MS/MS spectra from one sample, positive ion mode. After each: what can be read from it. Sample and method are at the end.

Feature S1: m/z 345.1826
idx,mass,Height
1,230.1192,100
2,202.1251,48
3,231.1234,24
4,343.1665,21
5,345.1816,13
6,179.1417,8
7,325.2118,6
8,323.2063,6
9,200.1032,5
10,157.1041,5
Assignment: Likely formula C19H24N2O4 ([M+H]+, ion C19H25N2O4+). Retention time: 234 s.
Peak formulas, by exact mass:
345.1816 precursor
230.1192 C14H16NO2+
202.1251 C13H16NO+
179.1417 C7H19N2O3+

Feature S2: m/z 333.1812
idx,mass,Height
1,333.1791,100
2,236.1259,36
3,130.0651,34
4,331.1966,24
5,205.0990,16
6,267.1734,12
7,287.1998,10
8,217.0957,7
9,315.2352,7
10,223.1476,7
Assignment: Best ion formula, uncertain: C16H26N2NaO4+. This scan alone may not settle the call. Retention time: 218 s.
Peak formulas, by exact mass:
333.1791 precursor
267.1734 C14H23N2O3+ (loss of C2H3NaO)
236.1259 C11H19NNaO3+ (loss of C5H7NO)
217.0957 C10H14N2NaO2+
130.0651 C9H8N+

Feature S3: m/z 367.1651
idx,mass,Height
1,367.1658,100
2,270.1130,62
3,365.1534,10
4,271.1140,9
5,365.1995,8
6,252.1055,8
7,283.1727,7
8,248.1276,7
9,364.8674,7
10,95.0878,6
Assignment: Likely formula C19H24N2O4 ([M+Na]+, ion C19H24N2NaO4+). This scan alone may not settle the call. Retention time: 238 s.
Peak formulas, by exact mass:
367.1658 precursor
283.1727 C19H23O2+ (loss of HN2NaO2)
252.1055 C16H14NO2+

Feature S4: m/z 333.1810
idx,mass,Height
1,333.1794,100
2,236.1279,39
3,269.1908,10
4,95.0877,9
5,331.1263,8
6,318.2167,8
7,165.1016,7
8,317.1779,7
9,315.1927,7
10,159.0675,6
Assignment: Best ion formula, uncertain: C16H26N2NaO4+. This scan alone may not settle the call. Retention time: 226 s.

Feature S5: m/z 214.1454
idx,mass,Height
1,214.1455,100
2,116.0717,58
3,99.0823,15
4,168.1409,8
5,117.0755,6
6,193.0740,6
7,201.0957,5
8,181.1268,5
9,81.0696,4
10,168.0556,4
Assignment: Likely formula C11H19NO3 ([M+H]+, ion C11H20NO3+). Retention time: 221 s.
Peak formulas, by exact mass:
214.1455 precursor
116.0717 C5H10NO2+ (loss of C6H10O)
99.0823 C6H11O+
81.0696 C6H9+

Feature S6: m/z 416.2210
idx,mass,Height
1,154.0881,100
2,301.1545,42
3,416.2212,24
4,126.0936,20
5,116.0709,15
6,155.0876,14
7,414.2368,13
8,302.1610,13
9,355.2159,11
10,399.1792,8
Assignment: Likely formula C22H29N3O5 ([M+H]+, ion C22H30N3O5+). This scan alone may not settle the call. Retention time: 227 s.
Peak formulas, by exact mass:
416.2212 precursor
301.1545 C17H21N2O3+
155.0876 C12H11+
154.0881 C8H12NO2+
116.0709 C5H10NO2+

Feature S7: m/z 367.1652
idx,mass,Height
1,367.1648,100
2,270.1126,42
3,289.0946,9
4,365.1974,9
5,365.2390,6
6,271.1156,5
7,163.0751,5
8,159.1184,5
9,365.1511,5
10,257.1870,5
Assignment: Best ion formula, uncertain: C19H24N2NaO4+. This scan alone may not settle the call. Retention time: 236 s.
Peak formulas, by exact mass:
367.1648 precursor
159.1184 C12H15+

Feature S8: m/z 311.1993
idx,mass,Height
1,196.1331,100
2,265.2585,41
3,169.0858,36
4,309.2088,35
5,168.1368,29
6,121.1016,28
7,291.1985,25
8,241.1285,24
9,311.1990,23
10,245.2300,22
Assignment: Best ion formula, uncertain: C16H27N2O4+. This scan alone may not settle the call. Retention time: 229 s.

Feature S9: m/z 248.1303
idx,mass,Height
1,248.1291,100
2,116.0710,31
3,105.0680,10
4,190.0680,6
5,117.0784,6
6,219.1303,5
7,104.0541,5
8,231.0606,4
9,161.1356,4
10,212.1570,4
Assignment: The ion is C14H18NO3+. This scan alone may not settle the call. Retention time: 233 s.

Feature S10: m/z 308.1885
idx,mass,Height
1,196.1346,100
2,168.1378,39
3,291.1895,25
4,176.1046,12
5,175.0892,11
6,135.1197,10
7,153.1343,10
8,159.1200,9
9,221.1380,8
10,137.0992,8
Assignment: Best ion formula, uncertain: C17H26NO4+. This scan alone may not settle the call. Retention time: 226 s.
Peak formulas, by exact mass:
196.1346 C11H18NO2+
168.1378 C10H18NO+

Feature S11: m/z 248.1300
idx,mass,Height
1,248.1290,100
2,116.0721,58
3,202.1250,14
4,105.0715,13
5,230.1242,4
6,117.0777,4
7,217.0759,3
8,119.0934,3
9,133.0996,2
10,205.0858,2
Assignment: [M+H]+ of C14H17NO3; best candidate, uncertain: 1-(3-phenylpropanoyl)pyrrolidine-2-carboxylic acid, O=C(O)C1CCCN1C(=O)CCc1ccccc1. Likely class: Carboxylic acids and derivatives. Retention time: 236 s.
Structure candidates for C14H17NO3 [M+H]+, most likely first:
1-(3-phenylpropanoyl)pyrrolidine-2-carboxylic acid, O=C(O)C1CCCN1C(=O)CCc1ccccc1 0.55
something else 0.45
Peak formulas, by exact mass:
248.1290 precursor
205.0858 C12H13O3+ (loss of C2H5N)
202.1250 C13H16NO+ (loss of CH2O2)
116.0721 C5H10NO2+
105.0715 C8H9+

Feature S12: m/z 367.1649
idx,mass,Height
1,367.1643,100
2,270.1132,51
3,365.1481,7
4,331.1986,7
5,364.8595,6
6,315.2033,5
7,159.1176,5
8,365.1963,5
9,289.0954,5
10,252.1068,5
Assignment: Best ion formula, uncertain: C19H24N2NaO4+. This scan alone may not settle the call. Retention time: 237 s.
Peak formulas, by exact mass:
367.1643 precursor
159.1176 C12H15+

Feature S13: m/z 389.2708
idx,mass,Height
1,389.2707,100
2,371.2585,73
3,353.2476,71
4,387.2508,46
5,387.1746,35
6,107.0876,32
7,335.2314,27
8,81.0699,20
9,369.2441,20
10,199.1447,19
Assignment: Best ion formula, uncertain: C24H37O4+. Retention time: 238 s.

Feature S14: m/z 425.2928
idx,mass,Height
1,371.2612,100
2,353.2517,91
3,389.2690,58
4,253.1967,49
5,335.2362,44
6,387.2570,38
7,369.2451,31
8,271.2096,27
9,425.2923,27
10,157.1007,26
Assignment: Mass differences fit 3 H2O to 371.2612. Tentative formulas, best first: C25H37N4O2+ 0.08. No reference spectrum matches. Retention time: 233 s.

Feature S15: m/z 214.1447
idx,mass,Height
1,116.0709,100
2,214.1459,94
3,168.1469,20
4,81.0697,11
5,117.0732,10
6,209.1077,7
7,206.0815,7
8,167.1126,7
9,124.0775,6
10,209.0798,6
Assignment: Likely formula C11H19NO3 ([M+H]+, ion C11H20NO3+). Retention time: 220 s.
Peak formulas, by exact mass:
214.1459 precursor
124.0775 C7H10NO+ (loss of C4H10O2)
116.0709 C5H10NO2+ (loss of C6H10O)
81.0697 C6H9+

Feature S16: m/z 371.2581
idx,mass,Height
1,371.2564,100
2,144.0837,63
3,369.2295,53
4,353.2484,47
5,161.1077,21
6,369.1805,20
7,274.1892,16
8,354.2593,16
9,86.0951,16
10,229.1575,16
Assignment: Mass differences fit H2O to 353.2484. Formula: undetermined. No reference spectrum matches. Retention time: 229 s.

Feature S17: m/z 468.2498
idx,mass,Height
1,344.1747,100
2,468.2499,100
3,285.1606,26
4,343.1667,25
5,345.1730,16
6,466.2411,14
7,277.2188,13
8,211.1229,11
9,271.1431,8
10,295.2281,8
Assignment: Best ion formula, uncertain: C26H34N3O5+. Possibly formed in the source. Retention time: 231 s.
Peak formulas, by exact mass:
468.2499 precursor
345.1730 C20H25O5+
343.1667 C19H23N2O4+
285.1606 C17H21N2O2+
277.2188 C18H29O2+
211.1229 C14H15N2+

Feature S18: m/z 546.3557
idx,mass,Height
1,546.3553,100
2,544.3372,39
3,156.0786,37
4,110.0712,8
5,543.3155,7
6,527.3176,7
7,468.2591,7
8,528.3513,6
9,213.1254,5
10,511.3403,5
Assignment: Best ion formula, uncertain: C30H48N3O6+. This scan alone may not settle the call. Retention time: 237 s.

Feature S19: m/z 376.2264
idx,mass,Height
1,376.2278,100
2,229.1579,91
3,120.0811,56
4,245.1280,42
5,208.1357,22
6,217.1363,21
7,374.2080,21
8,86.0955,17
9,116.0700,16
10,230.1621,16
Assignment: Best ion formula, uncertain: C20H30N3O4+. Retention time: 223 s.
Structure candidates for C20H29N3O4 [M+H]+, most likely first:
Phe-Pro-Ile, CCC(C)C(NC(=O)C1CCCN1C(=O)C(N)Cc1ccccc1)C(=O)O 0.38
CC(C)C(NC(=O)C1CCN(C(=O)C(N)Cc2ccccc2)CC1)C(=O)O 0.05
something else 0.57
Peak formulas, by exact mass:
376.2278 precursor
245.1280 C14H17N2O2+
217.1363 C13H17N2O+
208.1357 C12H18NO2+
120.0811 C8H10N+
116.0700 C5H10NO2+
86.0955 C5H12N+

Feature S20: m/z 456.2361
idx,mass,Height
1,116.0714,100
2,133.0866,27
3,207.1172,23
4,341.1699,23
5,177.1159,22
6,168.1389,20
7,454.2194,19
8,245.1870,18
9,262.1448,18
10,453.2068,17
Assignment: Fragments with one fitting formula: 116.0714 C5H10NO2+. Formula: undetermined. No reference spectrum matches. Retention time: 224 s.

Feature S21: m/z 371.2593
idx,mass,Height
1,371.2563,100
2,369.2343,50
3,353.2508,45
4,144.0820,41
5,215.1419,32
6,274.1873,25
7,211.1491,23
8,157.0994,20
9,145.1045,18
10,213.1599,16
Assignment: Mass differences fit H2O to 353.2508. Fragments with one fitting formula: 144.0820 C10H10N+. Formula: undetermined. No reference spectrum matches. Retention time: 230 s.

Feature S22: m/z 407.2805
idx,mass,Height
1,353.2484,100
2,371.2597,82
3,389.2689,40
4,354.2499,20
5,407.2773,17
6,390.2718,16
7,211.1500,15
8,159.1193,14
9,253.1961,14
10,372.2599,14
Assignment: Tentatively 3-Dehydrocholic acid, CC(CCC(=O)O)C1CCC2C3C(O)CC4CC(=O)CCC4(C)C3CC(O)C12C or a related isomer (C24H38O5, [M+H]+). Retention time: 228 s.
Structure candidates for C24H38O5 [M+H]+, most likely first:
3-Dehydrocholic acid, CC(CCC(=O)O)C1CCC2C3C(O)CC4CC(=O)CCC4(C)C3CC(O)C12C 0.24
something else 0.76
Peak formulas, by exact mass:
407.2773 precursor
389.2689 C24H37O4+ (loss of H2O)
371.2597 C24H35O3+ (loss of 2 H2O)
353.2484 C24H33O2+ (loss of 3 H2O)
211.1500 C16H19+

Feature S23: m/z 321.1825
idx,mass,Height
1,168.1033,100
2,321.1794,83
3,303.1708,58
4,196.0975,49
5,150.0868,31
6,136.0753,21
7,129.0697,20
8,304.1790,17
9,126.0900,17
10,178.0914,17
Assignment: Best ion formula, uncertain: C17H25N2O4+. Retention time: 236 s.
Peak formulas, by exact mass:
321.1794 precursor
303.1708 C17H23N2O3+ (loss of H2O)
196.0975 C10H14NO3+
168.1033 C9H14NO2+
136.0753 C8H10NO+
129.0697 C10H9+

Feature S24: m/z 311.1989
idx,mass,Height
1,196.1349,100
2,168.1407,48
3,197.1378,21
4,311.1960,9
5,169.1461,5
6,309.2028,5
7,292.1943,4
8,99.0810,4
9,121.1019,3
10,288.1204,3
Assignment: Likely formula C16H26N2O4 ([M+H]+, ion C16H27N2O4+). Retention time: 221 s.
Structure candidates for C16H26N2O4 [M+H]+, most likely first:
CC(C)(C)CC(=O)N1CCCC1C(=O)N1CCC(C(=O)O)C1 0.13
CCCCCC(=O)N1CCCC1C(=O)N1CCCC1C(=O)O (in silico) 0.06
something else 0.81
Peak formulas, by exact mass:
311.1960 precursor
196.1349 C11H18NO2+
168.1407 C10H18NO+

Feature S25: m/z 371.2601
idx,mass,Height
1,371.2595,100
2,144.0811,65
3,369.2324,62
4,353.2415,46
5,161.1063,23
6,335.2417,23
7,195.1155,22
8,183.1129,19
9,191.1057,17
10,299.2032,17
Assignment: Mass differences fit 2 H2O to 335.2417. Formula: undetermined. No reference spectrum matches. Retention time: 231 s.

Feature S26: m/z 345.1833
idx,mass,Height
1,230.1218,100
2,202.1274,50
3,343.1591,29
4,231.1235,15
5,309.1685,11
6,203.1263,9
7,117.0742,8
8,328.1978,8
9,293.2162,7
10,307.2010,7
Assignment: Best ion formula, uncertain: C19H25N2O4+. This scan alone may not settle the call. Some main peaks are unassigned, so the spectrum may be mixed. Retention time: 233 s.

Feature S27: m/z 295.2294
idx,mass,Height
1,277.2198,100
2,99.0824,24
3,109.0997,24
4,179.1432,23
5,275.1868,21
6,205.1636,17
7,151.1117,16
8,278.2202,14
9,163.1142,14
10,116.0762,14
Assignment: Best ion formula, uncertain: C18H31O3+. Some main peaks are unassigned, so the spectrum may be mixed. Retention time: 238 s.

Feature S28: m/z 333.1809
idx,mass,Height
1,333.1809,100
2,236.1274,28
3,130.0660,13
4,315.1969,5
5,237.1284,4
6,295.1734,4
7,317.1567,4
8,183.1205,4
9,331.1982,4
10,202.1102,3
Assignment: Likely formula C16H26N2O4 ([M+Na]+, ion C16H26N2NaO4+). This scan alone may not settle the call. Retention time: 221 s.
Peak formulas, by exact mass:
333.1809 precursor
202.1102 C9H16NO4+
130.0660 C9H8N+

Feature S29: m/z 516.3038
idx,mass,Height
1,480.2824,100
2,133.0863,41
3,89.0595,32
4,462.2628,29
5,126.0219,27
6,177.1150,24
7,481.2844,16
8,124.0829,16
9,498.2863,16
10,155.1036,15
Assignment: Best ion formula, uncertain: C26H46NO7S+. Likely class: Steroids and steroid derivatives. Retention time: 239 s.
Peak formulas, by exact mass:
480.2824 C26H42NO5S+ (loss of 2 H2O)
126.0219 C2H8NO3S+

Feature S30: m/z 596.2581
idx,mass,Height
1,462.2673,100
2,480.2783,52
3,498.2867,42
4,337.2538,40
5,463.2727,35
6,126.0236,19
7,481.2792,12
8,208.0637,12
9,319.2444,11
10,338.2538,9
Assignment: Tentatively 3-Sulfocholyltaurine, CC(CCC(=O)NCCS(=O)(=O)O)C1CCC2C3C(O)CC4CC(OS(=O)(=O)O)CCC4(C)C3CC(O)C12C or a related isomer (C26H45NO10S2, [M+H]+). Likely class: Steroids and steroid derivatives. Retention time: 234 s.
Structure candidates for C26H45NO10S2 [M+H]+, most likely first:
3-Sulfocholyltaurine, CC(CCC(=O)NCCS(=O)(=O)O)C1CCC2C3C(O)CC4CC(OS(=O)(=O)O)CCC4(C)C3CC(O)C12C 0.32
CC(CCC(=O)NCCS(=O)(=O)O)C1CCC2C3C(OS(=O)(=O)O)CC4CC(O)CCC4(C)C3CC(O)C12C 0.07
CC(CCC(=O)NCCS(=O)(=O)O)C1CCC2C3C(OS(=O)(=O)O)C(O)C4CC(O)CCC4(C)C3CCC12C 0.03
something else 0.58
Peak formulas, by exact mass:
337.2538 C24H33O+
208.0637 C7H14NO4S+
126.0236 C2H8NO3S+

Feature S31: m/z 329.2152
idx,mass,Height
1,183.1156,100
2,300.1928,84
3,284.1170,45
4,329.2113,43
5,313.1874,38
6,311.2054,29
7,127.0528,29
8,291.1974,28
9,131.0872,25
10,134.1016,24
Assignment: Best ion formula, uncertain: C21H29O3+. This scan alone may not settle the call. Retention time: 218 s.

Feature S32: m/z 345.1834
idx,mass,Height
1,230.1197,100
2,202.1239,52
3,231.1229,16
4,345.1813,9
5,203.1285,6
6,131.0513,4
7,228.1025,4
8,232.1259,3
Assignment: Likely formula C19H24N2O4 ([M+H]+, ion C19H25N2O4+). Retention time: 237 s.
Structure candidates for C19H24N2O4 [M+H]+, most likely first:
CC(C)C(NC(=O)C=Cc1ccccc1)C(=O)N1CCCC1C(=O)O 0.16
O=C(O)C1CCCN1C(=O)C1CCCN1C(=O)CCc1ccccc1 (in silico) 0.07
something else 0.77
Peak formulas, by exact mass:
345.1813 precursor
230.1197 C14H16NO2+
202.1239 C13H16NO+

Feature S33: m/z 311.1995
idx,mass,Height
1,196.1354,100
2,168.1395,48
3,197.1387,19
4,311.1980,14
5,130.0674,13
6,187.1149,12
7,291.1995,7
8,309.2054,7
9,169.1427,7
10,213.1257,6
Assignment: Likely formula C16H26N2O4 ([M+H]+, ion C16H27N2O4+). This scan alone may not settle the call. Retention time: 218 s.
Peak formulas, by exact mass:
311.1980 precursor
213.1257 C10H17N2O3+ (loss of C6H10O)
196.1354 C11H18NO2+
168.1395 C10H18NO+

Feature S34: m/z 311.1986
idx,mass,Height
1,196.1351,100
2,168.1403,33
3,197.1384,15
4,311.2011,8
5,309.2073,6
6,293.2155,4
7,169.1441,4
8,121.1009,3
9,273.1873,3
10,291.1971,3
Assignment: Likely formula C16H26N2O4 ([M+H]+, ion C16H27N2O4+). Retention time: 218 s.
Structure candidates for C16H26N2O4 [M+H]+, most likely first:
CC(C)(C)CC(=O)N1CCCC1C(=O)N1CCC(C(=O)O)C1 0.13
CCCCCC(=O)N1CCCC1C(=O)N1CCCC1C(=O)O (in silico) 0.06
something else 0.81
Peak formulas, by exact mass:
311.2011 precursor
196.1351 C11H18NO2+
168.1403 C10H18NO+

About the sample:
Organism: Mus musculus
MS platform: maXis
Preparation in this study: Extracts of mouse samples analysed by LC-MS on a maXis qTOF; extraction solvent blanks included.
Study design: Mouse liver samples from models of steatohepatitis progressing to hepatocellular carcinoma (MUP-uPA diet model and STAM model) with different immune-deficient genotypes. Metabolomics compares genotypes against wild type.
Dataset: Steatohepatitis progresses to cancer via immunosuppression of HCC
Keywords: HCC, NAFLD, NASH
Repository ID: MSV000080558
